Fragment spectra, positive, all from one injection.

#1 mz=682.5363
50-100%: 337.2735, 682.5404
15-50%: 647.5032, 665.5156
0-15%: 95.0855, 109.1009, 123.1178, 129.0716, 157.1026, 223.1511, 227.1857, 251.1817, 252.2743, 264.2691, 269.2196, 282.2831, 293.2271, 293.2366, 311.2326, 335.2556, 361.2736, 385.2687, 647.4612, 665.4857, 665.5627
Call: Precursor loses H2O + NH3 to 647.5032. Best ion formula, uncertain: C43H72NO5+. Likely class: Glycerolipids. (p = 0.76). Elutes at 427 s.

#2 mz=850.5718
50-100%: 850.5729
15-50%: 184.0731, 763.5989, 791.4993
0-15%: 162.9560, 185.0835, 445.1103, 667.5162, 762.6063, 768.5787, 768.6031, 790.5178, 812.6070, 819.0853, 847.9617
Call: Precursor loses C3H9N to 791.4993. Likely the lipid PC 38:3 (C46H86NO8P, [M+K]+). Another ion of the same compound would help confirm this. (p = 0.78). Elutes at 428 s.

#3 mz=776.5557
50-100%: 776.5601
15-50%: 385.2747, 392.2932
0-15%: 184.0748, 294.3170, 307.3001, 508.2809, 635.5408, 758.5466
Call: Precursor loses C2H8NO4P to 635.5408. Tentatively the lipid PE O-40:7 (C45H78NO7P, [M+H]+). (p = 0.51). Elutes at 433 s.

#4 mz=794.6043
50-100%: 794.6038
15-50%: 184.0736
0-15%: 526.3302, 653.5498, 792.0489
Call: Likely the lipid PC O-38:5 (C46H84NO7P, [M+H]+). (p = 0.82). Elutes at 433 s.

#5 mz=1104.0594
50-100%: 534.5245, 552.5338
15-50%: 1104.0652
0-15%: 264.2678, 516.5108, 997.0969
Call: Best ion formula, uncertain: C70H139N2O6+. Some main peaks are unassigned, so the spectrum may be mixed. Elutes at 434 s.

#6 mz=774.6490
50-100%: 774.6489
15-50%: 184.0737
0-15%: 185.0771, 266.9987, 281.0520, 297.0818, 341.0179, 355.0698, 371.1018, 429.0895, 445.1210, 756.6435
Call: Best ion formula, uncertain: C43H89N3O6P+. (p = 0.52). Elutes at 443 s.

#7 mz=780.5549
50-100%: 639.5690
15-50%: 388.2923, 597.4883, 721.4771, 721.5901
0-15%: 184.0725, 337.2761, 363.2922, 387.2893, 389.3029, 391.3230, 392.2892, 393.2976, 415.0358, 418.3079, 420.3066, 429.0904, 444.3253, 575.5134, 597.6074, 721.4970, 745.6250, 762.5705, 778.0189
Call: Tentatively the lipid PC 36:5 (C44H78NO8P, [M+H]+). (p = 0.67). Elutes at 450 s.

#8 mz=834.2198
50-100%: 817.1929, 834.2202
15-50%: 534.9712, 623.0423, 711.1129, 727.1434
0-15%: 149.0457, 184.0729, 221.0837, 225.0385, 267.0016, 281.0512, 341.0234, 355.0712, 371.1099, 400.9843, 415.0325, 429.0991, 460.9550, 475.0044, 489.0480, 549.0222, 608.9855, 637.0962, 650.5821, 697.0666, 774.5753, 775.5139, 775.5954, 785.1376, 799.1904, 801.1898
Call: Likely siloxane background ion. A better scan would help confirm this. (p = 0.93). Elutes at 456 s.

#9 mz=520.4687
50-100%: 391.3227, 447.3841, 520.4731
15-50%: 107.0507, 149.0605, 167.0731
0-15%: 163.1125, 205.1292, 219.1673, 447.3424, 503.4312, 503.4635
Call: Tentatively hexadecyl 3-(3,5-ditert-butyl-4-hydroxyphenyl)propanoate, CCCCCCCCCCCCCCCCOC(=O)CCc1cc(C(C)(C)C)c(O)c(C(C)(C)C)c1 or a related isomer (C33H58O3, [M+NH4]+). (p = 0.60). Elutes at 457 s.
Possible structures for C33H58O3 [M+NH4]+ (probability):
hexadecyl 3-(3,5-ditert-butyl-4-hydroxyphenyl)propanoate, CCCCCCCCCCCCCCCCOC(=O)CCc1cc(C(C)(C)C)c(O)c(C(C)(C)C)c1: 60%
hexadecyl 3-(2,3-ditert-butyl-4-hydroxyphenyl)propanoate, CCCCCCCCCCCCCCCCOC(=O)CCc1ccc(O)c(C(C)(C)C)c1C(C)(C)C: 7%
not listed: 33%

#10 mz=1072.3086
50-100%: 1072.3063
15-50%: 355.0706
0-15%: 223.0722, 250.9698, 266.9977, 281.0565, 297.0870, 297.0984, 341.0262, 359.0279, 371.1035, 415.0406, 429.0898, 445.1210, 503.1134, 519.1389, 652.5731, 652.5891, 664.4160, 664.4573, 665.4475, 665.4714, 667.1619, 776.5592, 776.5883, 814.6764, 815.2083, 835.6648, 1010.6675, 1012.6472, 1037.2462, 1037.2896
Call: Likely siloxane background ion. (p = 0.95). Elutes at 464 s.

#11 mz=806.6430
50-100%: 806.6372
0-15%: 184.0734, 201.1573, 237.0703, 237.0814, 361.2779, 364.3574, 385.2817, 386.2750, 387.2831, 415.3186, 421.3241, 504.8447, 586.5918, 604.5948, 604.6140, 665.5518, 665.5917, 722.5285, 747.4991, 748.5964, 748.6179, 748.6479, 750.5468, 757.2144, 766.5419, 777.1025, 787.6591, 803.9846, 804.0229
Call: Best ion formula, uncertain: C48H89NO6P+. Another ion of the same compound would help confirm this. (p = 0.54). Elutes at 466 s.

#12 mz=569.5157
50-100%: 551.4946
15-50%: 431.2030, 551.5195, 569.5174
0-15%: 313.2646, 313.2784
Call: Best ion formula, uncertain: C35H69O5+. Another ion of the same compound would help confirm this. Some main peaks are unassigned, so the spectrum may be mixed. Elutes at 478 s.

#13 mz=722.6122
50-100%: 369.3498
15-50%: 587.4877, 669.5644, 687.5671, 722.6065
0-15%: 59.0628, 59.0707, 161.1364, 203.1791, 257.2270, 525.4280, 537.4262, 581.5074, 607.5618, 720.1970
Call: Likely the lipid CE 20:4;O2 (C47H76O4, [M+NH4]+). (p = 0.88). Elutes at 481 s.

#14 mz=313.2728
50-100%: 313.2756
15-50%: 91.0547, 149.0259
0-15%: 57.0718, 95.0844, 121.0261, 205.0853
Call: Best ion formula, uncertain: C19H37O3+. May be an in-source fragment. Elutes at 483 s.

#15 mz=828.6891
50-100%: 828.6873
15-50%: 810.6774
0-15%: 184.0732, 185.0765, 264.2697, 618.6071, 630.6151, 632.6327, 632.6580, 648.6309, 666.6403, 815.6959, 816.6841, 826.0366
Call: Precursor loses H2O to 810.6774, C6H12O6 to 648.6309. Formula: undetermined. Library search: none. Elutes at 494 s.

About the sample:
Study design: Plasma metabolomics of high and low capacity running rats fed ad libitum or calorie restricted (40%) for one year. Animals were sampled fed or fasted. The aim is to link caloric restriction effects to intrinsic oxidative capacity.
Sample metadata: method: reversed phase LC-QTOF; run type: pooled QC
Study: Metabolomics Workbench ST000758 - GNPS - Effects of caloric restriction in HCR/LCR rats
